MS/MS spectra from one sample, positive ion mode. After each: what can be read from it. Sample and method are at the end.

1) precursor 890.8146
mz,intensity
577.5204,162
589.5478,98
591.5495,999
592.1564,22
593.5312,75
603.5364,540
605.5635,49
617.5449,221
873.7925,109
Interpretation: Best ion formula, uncertain: C56H108NO6+. tR 28.3 min.

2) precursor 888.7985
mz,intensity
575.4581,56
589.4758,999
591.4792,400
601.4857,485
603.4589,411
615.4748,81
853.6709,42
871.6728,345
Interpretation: Best ion formula, uncertain: C56H106NO6+. This scan alone may not settle the call. Much of the strong signal is not assigned to this ion. tR 27.8 min.

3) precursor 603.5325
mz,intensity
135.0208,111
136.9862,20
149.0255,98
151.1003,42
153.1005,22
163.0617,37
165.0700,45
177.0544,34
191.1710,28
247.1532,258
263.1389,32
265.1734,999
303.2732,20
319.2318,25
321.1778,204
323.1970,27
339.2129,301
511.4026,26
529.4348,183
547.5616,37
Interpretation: Best ion formula, uncertain: C39H71O4+. This scan alone may not settle the call. Much of the strong signal is not assigned to this ion. tR 28.1 min.

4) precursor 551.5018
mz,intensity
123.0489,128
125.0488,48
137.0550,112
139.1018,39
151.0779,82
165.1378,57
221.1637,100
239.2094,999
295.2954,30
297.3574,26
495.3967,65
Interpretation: Composition C35H67O4+; not identified further. This scan alone may not settle the call. Much of the strong signal is not assigned to this ion. tR 28.1 min.

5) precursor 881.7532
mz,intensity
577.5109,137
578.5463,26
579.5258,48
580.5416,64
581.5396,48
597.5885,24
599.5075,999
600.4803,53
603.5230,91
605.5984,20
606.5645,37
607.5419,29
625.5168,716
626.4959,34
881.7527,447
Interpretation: Composition C55H102NaO6+; not identified further. This scan alone may not settle the call. tR 28.1 min.

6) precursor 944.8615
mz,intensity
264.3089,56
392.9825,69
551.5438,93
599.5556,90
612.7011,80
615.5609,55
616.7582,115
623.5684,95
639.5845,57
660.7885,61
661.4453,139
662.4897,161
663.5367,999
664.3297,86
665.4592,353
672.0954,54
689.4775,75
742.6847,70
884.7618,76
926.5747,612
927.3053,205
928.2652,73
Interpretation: Best ion formula, uncertain: C60H114NO6+. tR 27.7 min.

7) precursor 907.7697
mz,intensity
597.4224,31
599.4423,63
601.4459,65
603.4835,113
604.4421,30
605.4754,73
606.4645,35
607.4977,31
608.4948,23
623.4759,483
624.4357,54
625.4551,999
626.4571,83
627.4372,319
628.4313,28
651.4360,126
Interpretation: Composition C57H104NaO6+; not identified further. This scan alone may not settle the call. Much of the strong signal is not assigned to this ion. tR 28.2 min.

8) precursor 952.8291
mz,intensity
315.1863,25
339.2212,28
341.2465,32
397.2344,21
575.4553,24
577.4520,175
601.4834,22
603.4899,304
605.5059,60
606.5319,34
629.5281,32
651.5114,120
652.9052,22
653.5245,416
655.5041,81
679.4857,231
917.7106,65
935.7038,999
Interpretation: Composition C61H110NO6+; not identified further. This scan alone may not settle the call. Much of the strong signal is not assigned to this ion. tR 27.9 min.

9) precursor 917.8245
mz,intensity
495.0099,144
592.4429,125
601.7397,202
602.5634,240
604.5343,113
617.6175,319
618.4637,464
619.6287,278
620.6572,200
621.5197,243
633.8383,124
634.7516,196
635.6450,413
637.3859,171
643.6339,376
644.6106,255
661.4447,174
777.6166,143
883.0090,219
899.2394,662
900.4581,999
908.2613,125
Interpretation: Best ion formula, uncertain: C57H109N2O6+. This ion alone may not settle the call. Much of the strong signal is not assigned to this ion. tR 28.0 min.

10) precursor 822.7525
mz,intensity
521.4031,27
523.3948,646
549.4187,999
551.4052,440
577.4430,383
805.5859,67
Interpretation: Composition C51H100NO6+; not identified further. This scan alone may not settle the call. Much of the strong signal is not assigned to this ion. tR 27.7 min.

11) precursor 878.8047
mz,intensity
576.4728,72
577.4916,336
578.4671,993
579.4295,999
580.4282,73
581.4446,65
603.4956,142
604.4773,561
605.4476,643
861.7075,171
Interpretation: Best ion formula, uncertain: C55H106NO6+. The selected precursor is its M+2 isotope peak. tR 28.1 min.

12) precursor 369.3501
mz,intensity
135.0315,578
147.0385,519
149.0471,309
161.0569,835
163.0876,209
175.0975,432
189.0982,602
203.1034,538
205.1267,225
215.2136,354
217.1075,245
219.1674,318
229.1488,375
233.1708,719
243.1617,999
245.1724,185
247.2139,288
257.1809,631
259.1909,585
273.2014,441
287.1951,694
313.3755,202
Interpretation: Composition C27H45+; not identified further. This scan alone may not settle the call. Much of the strong signal is not assigned to this ion. tR 28.0 min.

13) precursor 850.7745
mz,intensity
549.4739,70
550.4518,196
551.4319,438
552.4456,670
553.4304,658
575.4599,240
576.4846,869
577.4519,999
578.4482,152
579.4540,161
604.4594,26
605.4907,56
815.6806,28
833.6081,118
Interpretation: Best ion formula, uncertain: C53H102NO6+. The selected precursor is its M+2 isotope peak. tR 27.7 min.

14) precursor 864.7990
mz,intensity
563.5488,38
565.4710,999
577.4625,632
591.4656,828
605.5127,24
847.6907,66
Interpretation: Composition C54H106NO6+; not identified further. This scan alone may not settle the call. Much of the strong signal is not assigned to this ion. tR 28.2 min.

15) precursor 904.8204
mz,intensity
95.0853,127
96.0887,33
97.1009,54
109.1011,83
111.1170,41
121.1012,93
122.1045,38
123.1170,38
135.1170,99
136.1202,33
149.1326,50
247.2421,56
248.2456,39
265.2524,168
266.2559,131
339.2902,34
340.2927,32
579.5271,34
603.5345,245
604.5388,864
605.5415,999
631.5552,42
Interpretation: Composition C57H108NO6+; not identified further. The selected precursor is its M+2 isotope peak. tR 28.0 min.

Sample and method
Source: Homo sapiens
Instrument: LTQ Velos ETD
Run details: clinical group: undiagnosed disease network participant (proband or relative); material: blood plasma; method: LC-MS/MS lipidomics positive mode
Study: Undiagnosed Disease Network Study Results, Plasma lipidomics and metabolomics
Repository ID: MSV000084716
